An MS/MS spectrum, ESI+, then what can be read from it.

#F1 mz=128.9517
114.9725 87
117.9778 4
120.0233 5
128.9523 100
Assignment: Likely inorganic or metal-containing ion. A better scan would help confirm this. Eluted at 10.4 min.

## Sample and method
Species: Homo sapiens
Mass spectrometer: maXis
Preparation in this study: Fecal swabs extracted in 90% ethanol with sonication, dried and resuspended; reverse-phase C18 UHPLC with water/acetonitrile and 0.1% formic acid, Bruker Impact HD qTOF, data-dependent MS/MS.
Extract: 90% ethanol
Material: feces (swab extract)
Project: AMG 500 09202016
Repository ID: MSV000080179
